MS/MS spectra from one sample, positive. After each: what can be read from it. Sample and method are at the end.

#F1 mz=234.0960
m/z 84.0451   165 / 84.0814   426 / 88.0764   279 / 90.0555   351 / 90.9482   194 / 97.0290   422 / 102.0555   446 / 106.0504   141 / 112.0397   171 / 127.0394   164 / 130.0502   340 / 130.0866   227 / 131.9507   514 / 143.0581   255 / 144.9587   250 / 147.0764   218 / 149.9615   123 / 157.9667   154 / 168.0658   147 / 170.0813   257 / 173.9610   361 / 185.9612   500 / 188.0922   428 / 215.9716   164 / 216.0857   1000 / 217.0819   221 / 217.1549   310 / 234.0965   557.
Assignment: Losses from the precursor: H2O to 216.0857, CH2O2 + H2O to 170.0813. By mass alone: 168.0658 C8H10NO3+, 130.0866 C6H12NO2+, 130.0502 C5H8NO3+, 127.0394 C6H7O3+, 112.0397 C5H6NO2+, 106.0504 C3H8NO3+, 102.0555 C4H8NO2+, 97.0290 C5H5O2+, 90.0555 C3H8NO2+, 88.0764 C4H10NO+, 84.0814 C5H10N+, 84.0451 C4H6NO+. No confident formula. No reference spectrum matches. RT 36 s.

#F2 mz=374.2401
m/z 84.0815   501 <C5H10N+> / 86.0971   713 <C5H12N+> / 87.0559   54 <C3H7N2O+> / 104.1075   116 <C5H14NO+> / 117.1030   46 <C5H13N2O+> / 129.1026   580 <C6H13N2O+> / 130.0497   46 <C5H8NO3+> / 130.0865   466 <C6H12NO2+> / 138.0918   85 <C8H12NO+> / 141.1027   133 <C7H13N2O+> / 147.0766   82 <C5H11N2O3+> / 147.1131   762 <C6H15N2O2+> / 155.1181   220 <C8H15N2O+> / 183.1133   274 <C9H15N2O2+> / 184.0735   191 <C9H12O4+•> / 200.1395   1000 <C9H18N3O2+> / 203.0473   275 / 209.0932   46 / 211.1090   69 <C10H15N2O3+> / 212.0526   93 / 224.1757   44 <C12H22N3O+> / 228.1343   204 <C10H18N3O3+> / 260.1971   191 <C12H26N3O3+> / 269.0108   54 / 270.1816   89 <C13H24N3O3+> / 339.2029   51 <C16H27N4O4+> / 357.2124   301 / 374.2404   930 <precursor>.
Assignment: Tentatively asparagylleucyllysine, CC(C)CC(NC(=O)C(N)CC(N)=O)C(=O)NC(CCCCN)C(=O)O or a related isomer (C16H31N5O5, [M+H]+). Likely class: Polypeptides. RT 36 s.
Possible structures for C16H31N5O5 [M+H]+ (probability): asparagylleucyllysine, CC(C)CC(NC(=O)C(N)CC(N)=O)C(=O)NC(CCCCN)C(=O)O (0.20); asparagylisoleucyllysine, CCC(C)C(NC(=O)C(N)CC(N)=O)C(=O)NC(CCCCN)C(=O)O (0.07); other (0.73)

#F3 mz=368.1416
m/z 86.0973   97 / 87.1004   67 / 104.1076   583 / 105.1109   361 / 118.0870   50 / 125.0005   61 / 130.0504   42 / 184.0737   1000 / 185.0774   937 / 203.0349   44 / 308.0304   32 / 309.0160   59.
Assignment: By mass alone: 104.1076 C5H14NO+, 86.0973 C5H12N+. No confident formula. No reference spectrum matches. RT 36 s.

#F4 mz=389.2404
m/z 84.0451   206 <C4H6NO+> / 84.0815   765 <C5H10N+> / 85.0291   103 <C4H5O2+> / 86.0971   454 <C5H12N+> / 97.0289   73 <C5H5O2+> / 102.0556   88 <C4H8NO2+> / 109.0288   77 <C6H5O2+> / 127.0392   146 <C6H7O3+> / 128.0426   120 / 129.0664   58 <C5H9N2O2+> / 129.1026   1000 <C6H13N2O+> / 130.0502   306 <C5H8NO3+> / 130.0866   61 <C6H12NO2+> / 145.0499   64 <C6H9O4+> / 147.0766   350 <C5H11N2O3+> / 147.1131   67 <C6H15N2O2+> / 148.0607   101 <C5H10NO4+> / 173.0450   75 <C7H9O5+> / 174.0480   90 / 196.1451   88 <C10H18N3O+> / 197.1290   146 <C10H17N2O2+> / 197.1649   66 <C11H21N2O+> / 215.1395   114 <C10H19N2O3+> / 240.1350   66 <C11H18N3O3+> / 242.1509   59 <C11H20N3O3+> / 242.1868   89 <C12H24N3O2+> / 371.2333   75 / 389.2435   489 <precursor>.
Assignment: Tentatively glutamylleucyllysine, CC(C)CC(NC(=O)C(N)CCC(=O)O)C(=O)NC(CCCCN)C(=O)O or a related isomer (C17H32N4O6, [M+H]+). Likely class: Polypeptides. RT 38 s.
Possible structures for C17H32N4O6 [M+H]+ (probability): glutamylleucyllysine, CC(C)CC(NC(=O)C(N)CCC(=O)O)C(=O)NC(CCCCN)C(=O)O (0.20); leucylglutamyllysine, CC(C)CC(N)C(=O)NC(CCC(=O)O)C(=O)NC(CCCCN)C(=O)O (0.09); glutamylisoleucyllysine, CCC(C)C(NC(=O)C(N)CCC(=O)O)C(=O)NC(CCCCN)C(=O)O (0.06); IEK, CCC(C)C(N)C(=O)NC(CCC(=O)O)C(=O)NC(CCCCN)C(=O)O (0.04); other (0.61)

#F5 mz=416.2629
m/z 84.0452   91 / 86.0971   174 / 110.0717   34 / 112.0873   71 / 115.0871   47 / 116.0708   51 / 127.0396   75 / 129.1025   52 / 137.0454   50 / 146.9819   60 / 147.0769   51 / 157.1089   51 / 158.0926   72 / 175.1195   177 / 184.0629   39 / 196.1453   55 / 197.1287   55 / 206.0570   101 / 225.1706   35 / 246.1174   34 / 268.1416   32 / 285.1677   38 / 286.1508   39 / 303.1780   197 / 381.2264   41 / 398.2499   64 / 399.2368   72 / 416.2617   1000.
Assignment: Losses from the precursor: NH3 to 399.2368, H2O + NH3 to 381.2264. By mass alone: 158.0926 C6H12N3O2+, 157.1089 C6H13N4O+, 147.0769 C5H11N2O3+, 129.1025 C6H13N2O+, 127.0396 C6H7O3+, 116.0708 C5H10NO2+, 115.0871 C5H11N2O+, 112.0873 C5H10N3+, 110.0717 C5H8N3+, 86.0971 C5H12N+, 84.0452 C4H6NO+. Ranked ion formulas (unconfirmed): C17H34N7O5+ (score 0.50, explains 91%). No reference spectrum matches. RT 38 s.

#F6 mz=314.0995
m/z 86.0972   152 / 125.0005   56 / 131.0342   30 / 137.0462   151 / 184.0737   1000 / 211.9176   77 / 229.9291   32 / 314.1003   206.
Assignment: By mass alone: 137.0462 C5H5N4O+, 86.0972 C5H12N+. Ranked ion formulas (unconfirmed): C10H21NO8P+ (score 0.10, explains 57%). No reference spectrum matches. RT 40 s.

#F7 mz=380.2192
m/z 84.0450   32 / 84.0813   42 <C5H10N+> / 86.0973   44 <C5H12N+> / 129.1027   34 / 136.0763   79 <C8H10NO+> / 165.0547   58 <C9H9O3+> / 171.1495   1000 <C9H19N2O+> / 182.0819   110 <C9H12NO3+> / 199.1444   350 <C10H19N2O2+> / 281.1502   54 <C14H21N2O4+>.
Assignment: Tentatively Val-Val-Tyr, CC(C)C(N)C(=O)NC(C(=O)NC(Cc1ccc(O)cc1)C(=O)O)C(C)C or a related isomer (C19H29N3O5, [M+H]+). Likely class: Polypeptides. RT 154 s.
Possible structures for C19H29N3O5 [M+H]+ (probability): Val-Val-Tyr, CC(C)C(N)C(=O)NC(C(=O)NC(Cc1ccc(O)cc1)C(=O)O)C(C)C (0.68); other (0.32)

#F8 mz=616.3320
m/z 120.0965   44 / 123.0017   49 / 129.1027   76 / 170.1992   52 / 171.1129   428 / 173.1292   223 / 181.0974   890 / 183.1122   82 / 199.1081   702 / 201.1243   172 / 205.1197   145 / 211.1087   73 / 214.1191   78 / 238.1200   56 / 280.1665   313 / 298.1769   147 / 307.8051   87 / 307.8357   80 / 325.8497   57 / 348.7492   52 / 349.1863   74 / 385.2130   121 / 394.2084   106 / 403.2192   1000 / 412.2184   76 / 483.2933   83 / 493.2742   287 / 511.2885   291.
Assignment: By mass alone: 173.1292 C8H17N2O2+, 129.1027 C6H13N2O+. No confident formula. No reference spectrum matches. RT 157 s.

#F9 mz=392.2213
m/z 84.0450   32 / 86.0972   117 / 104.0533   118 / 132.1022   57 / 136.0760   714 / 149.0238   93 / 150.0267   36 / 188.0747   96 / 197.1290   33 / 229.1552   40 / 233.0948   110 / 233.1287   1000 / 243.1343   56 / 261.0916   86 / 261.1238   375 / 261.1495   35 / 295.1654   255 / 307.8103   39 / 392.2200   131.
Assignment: By mass alone: 136.0760 C8H10NO+, 132.1022 C6H14NO2+, 86.0972 C5H12N+. No confident formula. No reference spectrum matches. RT 174 s.

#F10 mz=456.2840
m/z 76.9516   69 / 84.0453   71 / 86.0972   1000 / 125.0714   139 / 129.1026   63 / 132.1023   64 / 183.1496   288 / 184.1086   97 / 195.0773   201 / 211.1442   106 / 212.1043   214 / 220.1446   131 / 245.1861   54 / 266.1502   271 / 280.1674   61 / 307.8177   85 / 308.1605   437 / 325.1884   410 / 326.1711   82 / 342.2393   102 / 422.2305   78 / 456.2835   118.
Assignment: By mass alone: 132.1023 C6H14NO2+, 129.1026 C6H13N2O+, 125.0714 C6H9N2O+, 86.0972 C5H12N+. No confident formula. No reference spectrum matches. RT 178 s.

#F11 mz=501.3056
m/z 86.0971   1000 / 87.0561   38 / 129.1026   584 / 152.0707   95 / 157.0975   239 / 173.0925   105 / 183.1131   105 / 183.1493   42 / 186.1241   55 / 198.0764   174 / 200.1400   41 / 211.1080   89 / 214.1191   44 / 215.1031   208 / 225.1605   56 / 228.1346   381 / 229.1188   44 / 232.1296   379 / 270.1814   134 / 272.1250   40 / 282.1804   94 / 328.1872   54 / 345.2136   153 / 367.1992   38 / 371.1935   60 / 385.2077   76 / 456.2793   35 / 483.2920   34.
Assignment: By mass alone: 173.0925 C7H13N2O3+, 157.0975 C7H13N2O2+, 129.1026 C6H13N2O+, 86.0971 C5H12N+. No confident formula. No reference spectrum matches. RT 180 s.

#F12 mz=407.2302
m/z 84.0453   44 <C4H6NO+> / 86.0971   1000 <C5H12N+> / 120.0811   179 <C8H10N+> / 129.0668   32 / 129.1036   39 / 131.1180   237 <C6H15N2O+> / 166.0866   127 <C9H12NO2+> / 196.1455   34 / 208.0984   50 <C11H14NO3+> / 214.1565   33 / 225.1237   110 <C11H17N2O3+> / 231.1137   63 <C13H15N2O2+> / 242.1503   207 <C11H20N3O3+> / 276.1342   162 / 277.1178   97 / 294.1461   43 <C14H20N3O4+>.
Assignment: Tentatively Leu-Gln-Phe, CC(C)CC(N)C(=O)NC(CCC(N)=O)C(=O)NC(Cc1ccccc1)C(=O)O or a related isomer (C20H30N4O5, [M+H]+). Likely class: Polypeptides. RT 180 s.
Possible structures for C20H30N4O5 [M+H]+ (probability): Ile-Gln-Phe, CCC(C)C(N)C(=O)NC(CCC(N)=O)C(=O)NC(Cc1ccccc1)C(=O)O (0.30); Leu-Gln-Phe, CC(C)CC(N)C(=O)NC(CCC(N)=O)C(=O)NC(Cc1ccccc1)C(=O)O (0.11); other (0.59)

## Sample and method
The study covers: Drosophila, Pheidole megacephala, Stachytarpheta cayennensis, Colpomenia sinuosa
MS platform: Q Exactive
Run details: latitude and longitude as deposited: 21.62 N, 158.02 W; extract: methanol-water (4:1); method: C18 reverse phase, positive mode, Q Exactive; material: insect
Title: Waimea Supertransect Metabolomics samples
